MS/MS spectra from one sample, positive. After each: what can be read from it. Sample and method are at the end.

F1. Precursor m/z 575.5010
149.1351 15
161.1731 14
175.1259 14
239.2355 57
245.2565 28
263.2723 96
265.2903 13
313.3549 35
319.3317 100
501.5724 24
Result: Best ion formula, uncertain: C37H67O4+. Some main peaks are unassigned, so the spectrum may be mixed. tR 4293 s.

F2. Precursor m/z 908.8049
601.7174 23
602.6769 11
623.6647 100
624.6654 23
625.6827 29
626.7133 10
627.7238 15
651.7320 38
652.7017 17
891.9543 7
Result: Best ion formula, uncertain: C59H106NO5+. This ion alone may not settle the call. tR 4294 s.

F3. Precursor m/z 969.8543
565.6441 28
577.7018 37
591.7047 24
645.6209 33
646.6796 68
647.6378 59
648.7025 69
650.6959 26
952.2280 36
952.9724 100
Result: Best ion formula, uncertain: C61H113N2O6+. This ion alone may not settle the call. tR 4296 s.

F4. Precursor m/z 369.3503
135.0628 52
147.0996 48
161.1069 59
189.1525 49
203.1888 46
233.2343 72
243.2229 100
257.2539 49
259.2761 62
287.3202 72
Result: Composition C27H45+; not identified further. A better scan would help confirm this. Some main peaks are unassigned, so the spectrum may be mixed. tR 4300 s.

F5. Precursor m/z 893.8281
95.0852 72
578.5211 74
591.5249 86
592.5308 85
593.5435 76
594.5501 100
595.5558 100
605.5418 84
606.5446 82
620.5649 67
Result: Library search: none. Formula: undetermined. By mass alone: 95.0852 C7H11+. tR 4305 s.

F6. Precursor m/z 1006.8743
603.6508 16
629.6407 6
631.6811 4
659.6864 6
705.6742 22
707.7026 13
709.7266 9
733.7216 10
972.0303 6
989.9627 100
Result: Best ion formula, uncertain: C65H116NO6+. Some main peaks are unassigned, so the spectrum may be mixed. tR 4309 s.

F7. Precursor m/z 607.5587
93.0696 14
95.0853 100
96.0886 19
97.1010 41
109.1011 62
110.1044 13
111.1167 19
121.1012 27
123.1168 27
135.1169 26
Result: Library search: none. Formula: undetermined. By mass alone: 135.1169 C10H15+, 123.1168 C9H15+, 121.1012 C9H13+, 111.1167 C8H15+, 109.1011 C8H13+, 97.1010 C7H13+, 95.0853 C7H11+, 93.0696 C7H9+. tR 4314 s.

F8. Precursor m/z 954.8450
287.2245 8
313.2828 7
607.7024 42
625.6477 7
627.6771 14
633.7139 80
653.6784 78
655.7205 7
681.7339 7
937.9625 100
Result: Best ion formula, uncertain: C61H112NO6+. Class: Glycerolipids. tR 4317 s.

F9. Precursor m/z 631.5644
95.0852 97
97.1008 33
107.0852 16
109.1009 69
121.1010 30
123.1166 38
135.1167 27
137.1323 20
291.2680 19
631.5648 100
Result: Fragment formulas: 123.1166 C9H15+, 109.1009 C8H13+, 97.1008 C7H13+, 95.0852 C7H11+. Best ion formula, uncertain: C41H75O4+. tR 4321 s.

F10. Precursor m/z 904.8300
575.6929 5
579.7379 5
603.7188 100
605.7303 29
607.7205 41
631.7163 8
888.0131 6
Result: Best ion formula, uncertain: C57H110NO6+. tR 4332 s.

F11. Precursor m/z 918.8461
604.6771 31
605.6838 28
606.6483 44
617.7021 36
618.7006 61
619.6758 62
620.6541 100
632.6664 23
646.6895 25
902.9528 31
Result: Main product ions: 619.6758 C43H87O+, 604.6771 C42H86N+. Best ion formula, uncertain: C58H112NO6+. tR 4333 s.

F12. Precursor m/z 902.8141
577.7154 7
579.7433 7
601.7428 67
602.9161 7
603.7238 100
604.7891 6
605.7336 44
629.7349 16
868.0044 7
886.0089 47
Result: Composition C57H108NO6+; not identified further. tR 4336 s.

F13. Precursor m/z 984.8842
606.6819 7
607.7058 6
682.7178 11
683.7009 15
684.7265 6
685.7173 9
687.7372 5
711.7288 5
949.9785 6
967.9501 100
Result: Best ion formula, uncertain: C63H116NO6+. What was isolated is the M+2 isotope of that ion. tR 4337 s.

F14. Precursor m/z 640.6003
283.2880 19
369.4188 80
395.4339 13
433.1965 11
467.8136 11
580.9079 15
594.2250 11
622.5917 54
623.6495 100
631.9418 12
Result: Best ion formula, uncertain: C43H78NO2+. Some main peaks are unassigned, so the spectrum may be mixed. tR 4339 s.

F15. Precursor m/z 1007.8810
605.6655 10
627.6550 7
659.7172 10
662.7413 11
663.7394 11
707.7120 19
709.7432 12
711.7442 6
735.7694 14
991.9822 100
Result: Best ion formula, uncertain: C65H116NO6+. What was isolated is the M+1 isotope of that ion. tR 4340 s.

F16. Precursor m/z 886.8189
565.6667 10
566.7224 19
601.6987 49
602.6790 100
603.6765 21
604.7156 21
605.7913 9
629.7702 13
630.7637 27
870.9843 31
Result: Best ion formula, uncertain: C57H108NO5+. This ion alone may not settle the call. tR 4341 s.

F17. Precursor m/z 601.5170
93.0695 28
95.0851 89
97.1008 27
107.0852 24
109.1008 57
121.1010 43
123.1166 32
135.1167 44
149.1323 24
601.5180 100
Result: Ion C39H69O4+, likely [M+H-H2O]+ of C39H70O5; structure open. tR 4341 s.

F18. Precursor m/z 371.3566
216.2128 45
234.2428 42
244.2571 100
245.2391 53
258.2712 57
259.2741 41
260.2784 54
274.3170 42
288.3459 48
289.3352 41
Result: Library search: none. Formula: undetermined. tR 4347 s.

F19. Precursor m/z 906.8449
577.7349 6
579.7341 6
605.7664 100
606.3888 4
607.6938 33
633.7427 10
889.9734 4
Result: Best ion formula, uncertain: C57H112NO6+. tR 4349 s.

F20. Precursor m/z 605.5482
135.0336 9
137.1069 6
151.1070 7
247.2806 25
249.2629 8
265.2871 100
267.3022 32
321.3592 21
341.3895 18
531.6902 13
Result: Composition C39H73O4+; not identified further. A better scan would help confirm this. tR 4349 s.

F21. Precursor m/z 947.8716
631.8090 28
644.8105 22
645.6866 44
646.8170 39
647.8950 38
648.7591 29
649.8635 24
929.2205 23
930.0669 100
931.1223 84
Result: Composition C59H115N2O6+; not identified further. This ion alone may not settle the call. tR 4352 s.

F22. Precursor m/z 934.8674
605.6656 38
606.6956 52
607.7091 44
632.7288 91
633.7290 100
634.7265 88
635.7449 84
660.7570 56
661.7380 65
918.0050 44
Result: Best ion formula, uncertain: C59H114NO6+. What was isolated is the M+2 isotope of that ion. tR 4353 s.

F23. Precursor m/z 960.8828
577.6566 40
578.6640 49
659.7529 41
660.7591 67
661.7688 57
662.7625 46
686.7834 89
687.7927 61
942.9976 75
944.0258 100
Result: Best ion formula, uncertain: C61H116NO6+. What was isolated is the M+2 isotope of that ion. tR 4356 s.

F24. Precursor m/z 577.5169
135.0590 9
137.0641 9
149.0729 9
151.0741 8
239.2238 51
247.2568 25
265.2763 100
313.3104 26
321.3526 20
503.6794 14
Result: Composition C37H69O4+; not identified further. A better scan would help confirm this. Some main peaks are unassigned, so the spectrum may be mixed. tR 4358 s.

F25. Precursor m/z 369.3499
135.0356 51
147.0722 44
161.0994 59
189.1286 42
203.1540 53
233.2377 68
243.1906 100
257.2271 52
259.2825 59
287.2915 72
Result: Composition C27H45+; not identified further. A better scan would help confirm this. Some main peaks are unassigned, so the spectrum may be mixed. tR 4359 s.

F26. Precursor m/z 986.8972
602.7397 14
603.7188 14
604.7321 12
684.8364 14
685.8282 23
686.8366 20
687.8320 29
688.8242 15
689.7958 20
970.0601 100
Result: Best ion formula, uncertain: C63H118NO6+. What was isolated is the M+2 isotope of that ion. tR 4361 s.

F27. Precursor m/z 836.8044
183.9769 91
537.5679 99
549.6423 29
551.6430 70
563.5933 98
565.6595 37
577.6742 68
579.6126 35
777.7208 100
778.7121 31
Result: Best ion formula, uncertain: C53H106NO5+. tR 4370 s.

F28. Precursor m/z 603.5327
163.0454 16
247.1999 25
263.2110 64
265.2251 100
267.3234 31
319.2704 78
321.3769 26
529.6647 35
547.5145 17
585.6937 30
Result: Best ion formula, uncertain: C39H71O4+. Some main peaks are unassigned, so the spectrum may be mixed. tR 4373 s.

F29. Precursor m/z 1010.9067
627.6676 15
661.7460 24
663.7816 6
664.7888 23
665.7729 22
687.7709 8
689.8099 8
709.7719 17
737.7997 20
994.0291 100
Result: Best ion formula, uncertain: C65H120NO6+. tR 4375 s.

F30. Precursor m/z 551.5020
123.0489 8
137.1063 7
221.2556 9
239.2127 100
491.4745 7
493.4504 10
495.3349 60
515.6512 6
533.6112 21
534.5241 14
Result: Composition C35H67O4+; not identified further. A better scan would help confirm this. Some main peaks are unassigned, so the spectrum may be mixed. tR 4377 s.

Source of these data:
Source: Papio anubis
Instrument: LTQ Orbitrap Velos (Thermo Scientific)
Preparation in this study: Lipid extraction from fetal left ventricle tissue; nanoACQUITY UPLC HSS T3 reverse-phase column, positive ESI, LTQ Orbitrap Velos, m/z 200-2000.
Study design: Study of how moderate maternal nutrient restriction causing intrauterine growth restriction affects fetal baboon cardiac tissue. Lipidomics of fetal heart tissue was done, with fetuses from control-fed or 70% diet-restricted mothers.
Material: fetal cardiac tissue
Title: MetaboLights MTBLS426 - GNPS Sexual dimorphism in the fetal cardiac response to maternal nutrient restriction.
Tags: Papio anubis
Repository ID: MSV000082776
